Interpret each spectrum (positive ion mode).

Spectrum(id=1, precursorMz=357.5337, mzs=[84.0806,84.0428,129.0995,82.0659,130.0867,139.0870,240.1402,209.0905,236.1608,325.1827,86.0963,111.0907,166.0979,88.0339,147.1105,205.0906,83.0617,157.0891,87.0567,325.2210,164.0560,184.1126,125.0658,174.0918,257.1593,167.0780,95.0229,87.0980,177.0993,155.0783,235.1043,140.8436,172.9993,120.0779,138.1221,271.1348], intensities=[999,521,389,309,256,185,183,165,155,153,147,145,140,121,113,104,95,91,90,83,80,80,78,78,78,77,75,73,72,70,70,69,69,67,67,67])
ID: By mass alone: 139.0870 C7H11N2O+, 130.0867 C6H12NO2+, 111.0907 C6H11N2+, 95.0229 C4H3N2O+, 86.0963 C5H12N+, 84.0806 C5H10N+. It comes off at 2.2 min.

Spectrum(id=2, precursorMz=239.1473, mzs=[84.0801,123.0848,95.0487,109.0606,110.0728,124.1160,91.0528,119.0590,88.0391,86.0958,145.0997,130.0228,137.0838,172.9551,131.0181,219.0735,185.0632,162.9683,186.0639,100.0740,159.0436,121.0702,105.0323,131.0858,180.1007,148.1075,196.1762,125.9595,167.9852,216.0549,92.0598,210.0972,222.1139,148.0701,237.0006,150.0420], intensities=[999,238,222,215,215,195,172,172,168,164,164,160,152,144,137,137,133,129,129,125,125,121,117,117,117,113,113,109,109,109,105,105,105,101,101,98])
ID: By mass alone: 88.0391 C3H6NO2+, 86.0958 C5H12N+, 84.0801 C5H10N+. It comes off at 2.2 min.

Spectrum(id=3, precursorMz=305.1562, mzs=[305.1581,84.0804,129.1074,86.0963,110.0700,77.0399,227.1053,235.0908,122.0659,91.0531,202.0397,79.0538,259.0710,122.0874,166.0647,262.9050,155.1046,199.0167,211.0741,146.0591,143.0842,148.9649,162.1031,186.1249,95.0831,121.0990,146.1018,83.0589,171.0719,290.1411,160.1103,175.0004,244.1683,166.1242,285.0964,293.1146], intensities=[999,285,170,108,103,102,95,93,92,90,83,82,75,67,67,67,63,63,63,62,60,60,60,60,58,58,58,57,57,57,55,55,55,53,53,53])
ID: By mass alone: 143.0842 C11H11+, 86.0963 C5H12N+, 84.0804 C5H10N+, 79.0538 C6H7+. It comes off at 2.3 min.

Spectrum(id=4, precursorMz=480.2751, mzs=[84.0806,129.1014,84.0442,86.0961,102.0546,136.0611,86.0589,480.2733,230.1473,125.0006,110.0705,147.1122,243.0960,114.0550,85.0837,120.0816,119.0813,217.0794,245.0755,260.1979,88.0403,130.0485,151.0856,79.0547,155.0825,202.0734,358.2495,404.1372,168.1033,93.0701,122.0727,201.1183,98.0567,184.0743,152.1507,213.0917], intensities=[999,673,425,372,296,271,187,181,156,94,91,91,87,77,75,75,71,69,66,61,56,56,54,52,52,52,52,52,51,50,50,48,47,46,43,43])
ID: By mass alone: 114.0550 C5H8NO2+, 102.0546 C4H8NO2+, 86.0961 C5H12N+, 86.0589 C4H8NO+, 84.0806 C5H10N+, 84.0442 C4H6NO+, 79.0547 C6H7+. It comes off at 2.3 min.

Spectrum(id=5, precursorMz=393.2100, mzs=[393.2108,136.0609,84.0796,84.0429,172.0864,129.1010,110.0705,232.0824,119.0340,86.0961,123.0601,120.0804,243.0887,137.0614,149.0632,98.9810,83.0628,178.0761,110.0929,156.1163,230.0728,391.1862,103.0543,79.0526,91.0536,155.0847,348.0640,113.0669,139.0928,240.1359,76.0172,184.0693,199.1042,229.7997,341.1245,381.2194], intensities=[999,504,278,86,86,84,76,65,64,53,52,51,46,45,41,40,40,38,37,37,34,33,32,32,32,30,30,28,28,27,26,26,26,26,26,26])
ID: By mass alone: 155.0847 C12H11+, 120.0804 C8H10N+, 103.0543 C8H7+, 91.0536 C7H7+, 86.0961 C5H12N+, 84.0796 C5H10N+. It comes off at 2.3 min.

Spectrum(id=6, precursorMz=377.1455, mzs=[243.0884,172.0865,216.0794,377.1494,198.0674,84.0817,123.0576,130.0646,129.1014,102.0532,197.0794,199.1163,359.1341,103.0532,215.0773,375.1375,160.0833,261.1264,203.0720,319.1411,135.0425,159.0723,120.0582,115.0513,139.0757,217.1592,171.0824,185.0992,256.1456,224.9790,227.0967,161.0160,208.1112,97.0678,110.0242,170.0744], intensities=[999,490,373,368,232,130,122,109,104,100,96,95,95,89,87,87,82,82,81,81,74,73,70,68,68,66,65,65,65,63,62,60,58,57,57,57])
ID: [M+H]+ of C17H20N4O6, probably Riboflavin, Cc1cc2nc3c(=O)[nH]c(=O)nc-3n(CC(O)C(O)C(O)CO)c2cc1C. It comes off at 2.3 min.
Peak formulas, by exact mass: 103.0532: C8H7+ | 110.0242: C5H4NO2+ | 129.1014: C6H13N2O+ | 130.0646: C9H8N+ | 135.0425: C8H7O2+ | 139.0757: C8H11O2+ | 172.0865: C10H10N3+ | 197.0794: C10H13O4+ | 198.0674: C13H10O2+• | 208.1112: C15H14N+ | 215.0773: C7H11N4O4+ | 216.0794: C16H10N+ | 227.0967: C5H15N4O6+ | 243.0884: C14H13NO3+• | 359.1341: C17H19N4O5+
Ranked candidates for C17H20N4O6 [M+H]+: Riboflavin, Cc1cc2nc3c(=O)[nH]c(=O)nc-3n(CC(O)C(O)C(O)CO)c2cc1C, p=0.80 | Cc1cc2nc3[nH]c(=O)n(CC(O)C(O)C(O)CO)c(=O)c3nc2cc1C, p=0.10 | something else, p=0.10

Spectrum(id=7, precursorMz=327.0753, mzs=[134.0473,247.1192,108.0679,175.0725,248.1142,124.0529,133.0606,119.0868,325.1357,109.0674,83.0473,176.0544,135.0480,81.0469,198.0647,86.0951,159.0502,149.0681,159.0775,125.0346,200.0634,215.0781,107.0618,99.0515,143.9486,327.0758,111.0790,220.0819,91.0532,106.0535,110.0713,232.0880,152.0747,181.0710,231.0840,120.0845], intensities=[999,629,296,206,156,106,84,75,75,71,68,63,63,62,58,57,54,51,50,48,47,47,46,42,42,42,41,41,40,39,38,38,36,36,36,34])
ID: By mass alone: 86.0951 C5H12N+. Formula candidates: C12H15N4O5S+ (76% of fragment height). It comes off at 2.3 min.

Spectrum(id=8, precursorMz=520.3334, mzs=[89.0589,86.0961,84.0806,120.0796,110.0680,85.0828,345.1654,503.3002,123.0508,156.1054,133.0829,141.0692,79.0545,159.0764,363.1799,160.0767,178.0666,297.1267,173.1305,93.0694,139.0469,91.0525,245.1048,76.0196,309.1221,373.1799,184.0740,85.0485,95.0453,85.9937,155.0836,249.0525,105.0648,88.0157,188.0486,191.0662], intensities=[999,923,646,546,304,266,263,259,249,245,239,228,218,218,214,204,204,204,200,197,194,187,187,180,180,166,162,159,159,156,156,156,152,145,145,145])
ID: Best ion formula, uncertain: C22H50NO12+. This scan alone may not settle the call. It comes off at 2.3 min.
Peak formulas, by exact mass: 79.0545: C6H7+ | 89.0589: C4H9O2+ | 93.0694: C7H9+ | 141.0692: C11H9+ | 155.0836: C12H11+ | 173.1305: C13H17+ | 245.1048: C14H15NO3+• | 503.3002: C22H47O12+

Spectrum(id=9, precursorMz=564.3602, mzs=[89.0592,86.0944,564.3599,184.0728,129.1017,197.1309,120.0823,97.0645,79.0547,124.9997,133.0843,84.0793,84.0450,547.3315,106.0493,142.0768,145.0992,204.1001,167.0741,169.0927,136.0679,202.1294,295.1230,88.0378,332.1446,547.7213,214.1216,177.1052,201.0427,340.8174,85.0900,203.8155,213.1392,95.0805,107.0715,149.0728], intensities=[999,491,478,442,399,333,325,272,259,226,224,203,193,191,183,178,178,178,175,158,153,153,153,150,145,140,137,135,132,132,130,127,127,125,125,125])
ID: Neutral losses: NH3 to 547.3315. By mass alone: 106.0493 C3H8NO3+, 89.0592 C4H9O2+, 88.0378 C3H6NO2+, 84.0793 C5H10N+, 84.0450 C4H6NO+, 79.0547 C6H7+. It comes off at 2.3 min.

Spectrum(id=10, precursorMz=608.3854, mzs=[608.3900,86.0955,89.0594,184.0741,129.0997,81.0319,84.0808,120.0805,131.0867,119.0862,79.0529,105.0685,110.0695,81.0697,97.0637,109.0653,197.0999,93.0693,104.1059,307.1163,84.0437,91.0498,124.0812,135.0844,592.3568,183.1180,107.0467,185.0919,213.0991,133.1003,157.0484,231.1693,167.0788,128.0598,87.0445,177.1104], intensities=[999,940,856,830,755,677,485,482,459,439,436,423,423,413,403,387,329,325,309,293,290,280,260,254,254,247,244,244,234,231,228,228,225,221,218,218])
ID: By mass alone: 133.1003 C10H13+, 120.0805 C8H10N+, 109.0653 C7H9O+, 104.1059 C5H14NO+, 93.0693 C7H9+, 89.0594 C4H9O2+, 87.0445 C4H7O2+, 86.0955 C5H12N+, 84.0808 C5H10N+, 84.0437 C4H6NO+, 81.0697 C6H9+. It comes off at 2.3 min.

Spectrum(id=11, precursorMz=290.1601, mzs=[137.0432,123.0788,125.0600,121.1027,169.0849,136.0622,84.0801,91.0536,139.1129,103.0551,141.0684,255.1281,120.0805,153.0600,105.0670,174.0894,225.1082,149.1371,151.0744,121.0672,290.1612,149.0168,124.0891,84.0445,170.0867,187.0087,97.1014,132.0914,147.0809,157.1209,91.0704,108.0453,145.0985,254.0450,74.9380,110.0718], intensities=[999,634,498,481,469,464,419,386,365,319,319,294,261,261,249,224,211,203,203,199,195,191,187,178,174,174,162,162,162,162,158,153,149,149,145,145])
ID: Best ion formula, uncertain: C13H24NO6+. This scan alone may not settle the call. It comes off at 2.3 min.
Peak formulas, by exact mass: 84.0445: C4H6NO+ | 84.0801: C5H10N+ | 91.0536: C7H7+ | 97.1014: C7H13+ | 120.0805: C8H10N+ | 123.0788: C8H11O+ | 125.0600: C7H9O2+ | 132.0914: C10H12+• | 137.0432: C4H9O5+ | 141.0684: C11H9+ | 151.0744: C9H11O2+ | 157.1209: C9H17O2+ | 169.0849: C9H13O3+ | 174.0894: C11H12NO+ | 290.1612: C13H24NO6+ precursor

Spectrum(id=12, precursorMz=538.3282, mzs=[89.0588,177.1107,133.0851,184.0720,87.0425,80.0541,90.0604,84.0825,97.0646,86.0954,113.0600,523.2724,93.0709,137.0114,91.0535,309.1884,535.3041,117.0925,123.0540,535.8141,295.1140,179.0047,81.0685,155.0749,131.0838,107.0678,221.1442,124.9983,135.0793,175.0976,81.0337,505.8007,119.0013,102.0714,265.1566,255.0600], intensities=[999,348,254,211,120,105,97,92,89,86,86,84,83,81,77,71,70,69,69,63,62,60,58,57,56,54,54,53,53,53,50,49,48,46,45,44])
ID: By mass alone: 113.0600 C6H9O2+, 91.0535 C7H7+, 89.0588 C4H9O2+, 87.0425 C4H7O2+, 86.0954 C5H12N+. It comes off at 2.4 min.

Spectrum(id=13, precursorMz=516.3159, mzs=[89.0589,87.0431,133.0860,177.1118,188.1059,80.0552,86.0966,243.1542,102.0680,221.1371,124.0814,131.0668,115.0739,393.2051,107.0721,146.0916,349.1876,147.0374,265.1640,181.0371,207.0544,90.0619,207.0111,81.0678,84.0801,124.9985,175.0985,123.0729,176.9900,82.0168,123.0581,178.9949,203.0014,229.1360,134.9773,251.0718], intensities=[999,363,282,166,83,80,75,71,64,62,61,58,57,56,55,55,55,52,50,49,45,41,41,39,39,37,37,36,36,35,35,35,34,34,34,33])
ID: By mass alone: 133.0860 C6H13O3+, 89.0589 C4H9O2+, 87.0431 C4H7O2+, 86.0966 C5H12N+. It comes off at 2.4 min.

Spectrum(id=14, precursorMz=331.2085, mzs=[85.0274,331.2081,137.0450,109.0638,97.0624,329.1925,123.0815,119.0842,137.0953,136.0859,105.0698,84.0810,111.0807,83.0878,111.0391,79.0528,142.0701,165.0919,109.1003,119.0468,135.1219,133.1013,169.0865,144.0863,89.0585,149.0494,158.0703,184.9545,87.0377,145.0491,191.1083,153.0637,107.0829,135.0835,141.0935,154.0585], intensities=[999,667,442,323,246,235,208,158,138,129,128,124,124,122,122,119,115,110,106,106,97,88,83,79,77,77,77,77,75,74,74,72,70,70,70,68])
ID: By mass alone: 133.1013 C10H13+, 111.0807 C7H11O+, 109.1003 C8H13+, 105.0698 C8H9+, 89.0585 C4H9O2+, 85.0274 C4H5O2+, 84.0810 C5H10N+. It comes off at 2.4 min.

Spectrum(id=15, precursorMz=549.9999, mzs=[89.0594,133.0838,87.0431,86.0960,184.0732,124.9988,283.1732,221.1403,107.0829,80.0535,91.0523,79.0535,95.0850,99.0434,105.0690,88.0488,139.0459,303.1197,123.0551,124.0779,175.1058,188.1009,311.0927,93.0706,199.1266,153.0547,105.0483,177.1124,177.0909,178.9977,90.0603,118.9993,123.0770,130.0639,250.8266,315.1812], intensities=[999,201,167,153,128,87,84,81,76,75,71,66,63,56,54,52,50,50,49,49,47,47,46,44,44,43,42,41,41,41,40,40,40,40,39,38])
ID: By mass alone: 105.0690 C8H9+, 95.0850 C7H11+, 89.0594 C4H9O2+, 87.0431 C4H7O2+, 86.0960 C5H12N+, 79.0535 C6H7+. It comes off at 2.4 min.

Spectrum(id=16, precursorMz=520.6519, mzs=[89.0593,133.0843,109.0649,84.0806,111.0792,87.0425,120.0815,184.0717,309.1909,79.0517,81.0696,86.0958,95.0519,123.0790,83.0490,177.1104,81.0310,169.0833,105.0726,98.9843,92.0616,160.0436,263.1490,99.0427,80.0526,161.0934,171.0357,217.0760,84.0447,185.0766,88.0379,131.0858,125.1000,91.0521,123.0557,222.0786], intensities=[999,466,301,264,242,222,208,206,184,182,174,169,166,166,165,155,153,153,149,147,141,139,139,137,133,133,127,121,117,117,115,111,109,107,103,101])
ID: By mass alone: 131.0858 C10H11+, 109.0649 C7H9O+, 89.0593 C4H9O2+, 88.0379 C3H6NO2+, 87.0425 C4H7O2+, 86.0958 C5H12N+, 84.0806 C5H10N+, 84.0447 C4H6NO+, 81.0696 C6H9+. It comes off at 2.4 min.

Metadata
Mass spectrometer: maXis
Study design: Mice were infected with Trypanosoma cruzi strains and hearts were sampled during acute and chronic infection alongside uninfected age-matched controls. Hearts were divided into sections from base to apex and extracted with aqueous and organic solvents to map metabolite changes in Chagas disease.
Run type: pooled QC
Dataset: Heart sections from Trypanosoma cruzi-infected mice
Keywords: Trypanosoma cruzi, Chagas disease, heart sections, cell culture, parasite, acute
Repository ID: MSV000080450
